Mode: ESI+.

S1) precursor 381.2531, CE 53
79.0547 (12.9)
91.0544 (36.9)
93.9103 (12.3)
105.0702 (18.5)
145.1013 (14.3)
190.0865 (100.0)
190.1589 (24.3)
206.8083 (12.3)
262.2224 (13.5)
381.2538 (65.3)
[M+H]+ of C24H32N2O2; best candidate, uncertain: CCC(Cc1ccc(C)cc1)(C(=O)c1ccc(N2CCOCC2)cc1)N(C)C. Estimated probability 0.70. Retention time: 1.8 min.
Possible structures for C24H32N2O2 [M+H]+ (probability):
- CCC(Cc1ccc(C)cc1)(C(=O)c1ccc(N2CCOCC2)cc1)N(C)C, p=0.70
- CC(C)C(Cc1ccccc1)(C(=O)c1ccc(N2CCOCC2)cc1)N(C)C, p=0.05
- something else, p=0.25

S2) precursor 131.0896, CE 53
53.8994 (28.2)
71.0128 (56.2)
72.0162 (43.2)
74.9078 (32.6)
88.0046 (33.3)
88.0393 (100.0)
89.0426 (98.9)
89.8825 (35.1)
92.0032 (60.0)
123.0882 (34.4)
Losses from the precursor: C3H6 to 89.0426, C3H9N to 72.0162. Composition C6H12NO2+; not identified further. The selected precursor is its M+1 isotope peak. The spectrum may be mixed. Retention time: 2.0 min.

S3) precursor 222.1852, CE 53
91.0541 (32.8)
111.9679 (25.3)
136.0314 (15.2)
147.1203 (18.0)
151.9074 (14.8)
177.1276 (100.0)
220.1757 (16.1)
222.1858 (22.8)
Losses from the precursor: C2H7N to 177.1276. Tentative composition C14H24NO+. Estimated probability 0.75. Retention time: 1.9 min.

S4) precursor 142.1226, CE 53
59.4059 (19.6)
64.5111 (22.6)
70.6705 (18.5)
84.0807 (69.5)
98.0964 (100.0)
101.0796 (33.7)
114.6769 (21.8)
Composition C8H16NO+; not identified further. Estimated probability 0.99. Retention time: 1.8 min.
Possible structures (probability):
- 1-(1-methylpiperidin-1-ium-1-yl)ethanone, CC(=O)[N+]1(C)CCCCC1 as [M]+, p=0.16
- 2-(1-methylpiperidin-1-ium-1-yl)acetaldehyde, C[N+]1(CC=O)CCCCC1 as [M]+, p=0.06
- 1-piperidin-1-ylpropan-2-one, CC(=O)CN1CCCCC1 as [M+H]+, p=0.05
- something else, p=0.73

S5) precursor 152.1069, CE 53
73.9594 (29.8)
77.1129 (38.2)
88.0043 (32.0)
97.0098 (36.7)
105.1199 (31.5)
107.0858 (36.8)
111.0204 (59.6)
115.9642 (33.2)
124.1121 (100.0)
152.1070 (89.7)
Losses from the precursor: CO to 124.1121, CH3NO to 107.0858. Tentative composition C9H14NO+. Retention time: 2.6 min.

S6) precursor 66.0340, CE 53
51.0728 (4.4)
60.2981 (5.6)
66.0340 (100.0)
Tentative composition C4H4N+. This ion alone may not settle the call. Retention time: 2.1 min.

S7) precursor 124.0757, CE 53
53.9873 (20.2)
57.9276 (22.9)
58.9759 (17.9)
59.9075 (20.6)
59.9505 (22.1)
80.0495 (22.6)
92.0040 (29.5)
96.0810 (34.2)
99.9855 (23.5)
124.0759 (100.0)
Losses from the precursor: CO to 96.0810. Main product ions: 96.0810 C6H10N+, 80.0495 C5H6N+. Composition C7H10NO+; not identified further. The spectrum may be mixed. Retention time: 2.2 min.

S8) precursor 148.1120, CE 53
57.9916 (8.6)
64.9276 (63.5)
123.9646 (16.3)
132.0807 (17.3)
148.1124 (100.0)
Composition C10H14N+; not identified further. This ion alone may not settle the call. Retention time: 2.0 min.

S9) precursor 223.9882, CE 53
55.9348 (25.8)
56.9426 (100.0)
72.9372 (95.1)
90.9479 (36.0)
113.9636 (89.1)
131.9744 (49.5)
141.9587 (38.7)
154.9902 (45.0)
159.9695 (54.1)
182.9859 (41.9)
Likely inorganic or metal-containing ion. Estimated probability 0.80. Retention time: 2.4 min.

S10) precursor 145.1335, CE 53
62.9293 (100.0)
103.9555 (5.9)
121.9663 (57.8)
Composition C7H17N2O+; not identified further. This ion alone may not settle the call. Much of the strong signal is not assigned to this ion. The spectrum may be mixed. Retention time: 2.1 min.

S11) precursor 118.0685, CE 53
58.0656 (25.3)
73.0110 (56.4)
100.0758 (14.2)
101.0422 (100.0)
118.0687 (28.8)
Losses from the precursor: NH3 to 101.0422, C2H7N to 73.0110. Fragments: 101.0422 C5H9S+, 73.0110 C3H5S+. Likely formula C5H11NS ([M+H]+, ion C5H12NS+). Estimated probability 0.78. Retention time: 2.5 min.
Possible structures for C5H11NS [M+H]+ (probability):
- 2-(thietan-2-yl)ethanamine, NCCC1CCS1, p=0.09
- 3-amino-3-methylbut-1-ene-2-thiol, C=C(S)C(C)(C)N, p=0.07
- 4-amino-3-methylbut-2-ene-2-thiol, CC(S)=C(C)CN, p=0.05
- something else, p=0.79

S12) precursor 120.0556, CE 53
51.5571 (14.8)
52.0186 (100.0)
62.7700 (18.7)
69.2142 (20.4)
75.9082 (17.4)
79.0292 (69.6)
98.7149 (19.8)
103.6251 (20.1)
Assigned ions: 79.0292 C4H3N2+, 52.0186 C3H2N+. Composition C6H6N3+; not identified further. Estimated probability 0.98. Retention time: 2.5 min.

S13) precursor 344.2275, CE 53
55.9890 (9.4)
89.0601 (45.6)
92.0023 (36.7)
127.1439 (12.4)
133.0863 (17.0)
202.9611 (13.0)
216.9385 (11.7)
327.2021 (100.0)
Losses from the precursor: NH3 to 327.2021. Likely heptaethylene glycol, OCCOCCOCCOCCOCCOCCOCCO or a close isomer (C14H30O8, [M+NH4]+). Estimated probability 0.85. Retention time: 2.3 min.
Possible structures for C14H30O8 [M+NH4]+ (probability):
- heptaethylene glycol, OCCOCCOCCOCCOCCOCCOCCO, p=0.45
- something else, p=0.55

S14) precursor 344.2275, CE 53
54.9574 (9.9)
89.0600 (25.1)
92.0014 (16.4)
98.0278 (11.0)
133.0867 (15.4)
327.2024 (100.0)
Losses from the precursor: NH3 to 327.2024. Likely heptaethylene glycol, OCCOCCOCCOCCOCCOCCOCCO or a close isomer (C14H30O8, [M+NH4]+). Estimated probability 0.73. Retention time: 1.9 min.
Possible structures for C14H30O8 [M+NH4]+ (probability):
- heptaethylene glycol, OCCOCCOCCOCCOCCOCCOCCO, p=0.45
- something else, p=0.55

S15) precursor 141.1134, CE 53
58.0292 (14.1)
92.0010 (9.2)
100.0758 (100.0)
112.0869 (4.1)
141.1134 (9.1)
Tentative composition C6H13N4+. Retention time: 1.8 min.

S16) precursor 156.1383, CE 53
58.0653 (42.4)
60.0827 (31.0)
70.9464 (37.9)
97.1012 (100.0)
Likely formula C9H17NO ([M+H]+, ion C9H18NO+). Estimated probability 0.73. Retention time: 2.2 min.
Possible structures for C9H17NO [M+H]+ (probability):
- Triacetonamine, CC1(C)CC(=O)CC(C)(C)N1, p=0.26
- something else, p=0.74

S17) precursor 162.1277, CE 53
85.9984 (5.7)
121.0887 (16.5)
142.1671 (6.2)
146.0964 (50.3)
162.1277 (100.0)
Likely formula C11H15N ([M+H]+, ion C11H16N+). Estimated probability 0.80. Retention time: 2.6 min.

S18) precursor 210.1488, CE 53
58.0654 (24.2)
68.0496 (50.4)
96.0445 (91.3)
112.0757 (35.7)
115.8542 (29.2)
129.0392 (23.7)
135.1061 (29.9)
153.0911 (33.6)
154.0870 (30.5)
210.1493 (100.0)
Losses from the precursor: C4H8 to 154.0870. Fragment formulas: 154.0870 C8H12NO2+, 153.0911 C9H13O2+, 112.0757 C6H10NO+, 96.0445 C5H6NO+, 68.0496 C4H6N+, 58.0654 C3H8N+. Tentative composition C12H20NO2+. Estimated probability 0.74. Retention time: 2.2 min.
Possible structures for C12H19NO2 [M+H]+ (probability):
- 5,5-dimethyl-3-morpholinocyclohex-2-en-1-one, CC1(C)CC(=O)C=C(N2CCOCC2)C1, p=0.12
- something else, p=0.88

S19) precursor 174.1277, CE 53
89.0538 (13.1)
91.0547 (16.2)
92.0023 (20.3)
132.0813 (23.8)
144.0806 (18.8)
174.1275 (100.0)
Losses from the precursor: C3H6 to 132.0813. Assigned ions: 144.0806 C10H10N+, 132.0813 C9H10N+. Likely formula C12H15N ([M+H]+, ion C12H16N+). Estimated probability 0.77. Retention time: 2.1 min.

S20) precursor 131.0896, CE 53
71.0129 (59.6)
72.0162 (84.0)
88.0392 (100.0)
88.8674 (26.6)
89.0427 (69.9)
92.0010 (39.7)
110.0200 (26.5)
Losses from the precursor: C3H6 to 89.0427, C3H9N to 72.0162. Composition C6H12NO2+; not identified further. The selected precursor is its M+1 isotope peak. The spectrum may be mixed. Retention time: 2.4 min.

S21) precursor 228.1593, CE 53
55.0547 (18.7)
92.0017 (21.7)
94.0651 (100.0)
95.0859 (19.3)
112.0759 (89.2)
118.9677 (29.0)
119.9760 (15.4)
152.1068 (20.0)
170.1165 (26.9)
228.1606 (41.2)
Tentative composition C12H22NO3+. Estimated probability 0.70. Retention time: 2.1 min.

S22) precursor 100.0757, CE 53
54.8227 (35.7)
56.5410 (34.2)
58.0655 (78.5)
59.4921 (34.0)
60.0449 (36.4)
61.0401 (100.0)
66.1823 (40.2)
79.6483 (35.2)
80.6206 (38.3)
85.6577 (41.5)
Losses from the precursor: C2H2O to 58.0655. Likely formula C5H9NO ([M+H]+, ion C5H10NO+). Much of the strong signal is not assigned to this ion. Retention time: 2.4 min.

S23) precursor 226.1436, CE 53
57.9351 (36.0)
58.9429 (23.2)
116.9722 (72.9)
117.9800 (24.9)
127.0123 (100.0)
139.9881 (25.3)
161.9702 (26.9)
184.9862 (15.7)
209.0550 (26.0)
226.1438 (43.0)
No annotation. The spectrum may be mixed. Retention time: 2.5 min.

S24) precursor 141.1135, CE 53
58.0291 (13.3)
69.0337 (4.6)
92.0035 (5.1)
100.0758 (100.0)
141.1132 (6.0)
Composition C6H13N4+; not identified further. Retention time: 2.6 min.

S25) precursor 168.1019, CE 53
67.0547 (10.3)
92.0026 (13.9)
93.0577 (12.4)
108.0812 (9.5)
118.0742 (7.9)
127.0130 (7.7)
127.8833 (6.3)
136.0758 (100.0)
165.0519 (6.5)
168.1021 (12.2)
Losses from the precursor: CH4O to 136.0758. Likely formula C9H13NO2 ([M+H]+, ion C9H14NO2+). Estimated probability 0.78. Retention time: 2.6 min.

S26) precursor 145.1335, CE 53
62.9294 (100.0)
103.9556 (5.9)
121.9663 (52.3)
Tentative composition C7H17N2O+. This ion alone may not settle the call. Much of the strong signal is not assigned to this ion. The spectrum may be mixed. Retention time: 2.5 min.

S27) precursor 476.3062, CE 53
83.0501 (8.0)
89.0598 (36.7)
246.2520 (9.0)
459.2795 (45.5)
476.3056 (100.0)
Tentative composition C20H46NO11+. Retention time: 1.7 min.

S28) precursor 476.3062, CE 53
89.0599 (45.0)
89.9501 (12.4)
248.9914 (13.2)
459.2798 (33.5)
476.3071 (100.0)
Losses from the precursor: NH3 to 459.2798. Assigned ions: 459.2798 C20H43O11+, 89.0599 C4H9O2+. [M+NH4]+ of C20H42O11; best candidate, uncertain: decaethylene glycol, OCCOCCOCCOCCOCCOCCOCCOCCOCCOCCO. Estimated probability 0.59. Retention time: 2.5 min.
Possible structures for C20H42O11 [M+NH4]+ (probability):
- decaethylene glycol, OCCOCCOCCOCCOCCOCCOCCOCCOCCOCCO, p=0.59
- something else, p=0.41

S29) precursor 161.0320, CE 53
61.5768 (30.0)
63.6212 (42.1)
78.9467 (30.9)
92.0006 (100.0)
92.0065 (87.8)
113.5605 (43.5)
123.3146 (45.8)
Composition C6H6N2NaO2+; not identified further. This ion alone may not settle the call. Much of the strong signal is not assigned to this ion. Retention time: 1.7 min.

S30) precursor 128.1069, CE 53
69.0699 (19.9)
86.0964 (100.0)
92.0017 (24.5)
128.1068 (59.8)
Losses from the precursor: C2H2O to 86.0964. Likely formula C7H13NO ([M+H]+, ion C7H14NO+). Estimated probability 0.76. Retention time: 2.6 min.
Possible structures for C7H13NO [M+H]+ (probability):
- 1-acetylpiperidine, CC(=O)N1CCCCC1, p=0.30
- something else, p=0.70

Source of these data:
MS platform: Thermo Q Exactive Orbitrap
Run type: blank
Project: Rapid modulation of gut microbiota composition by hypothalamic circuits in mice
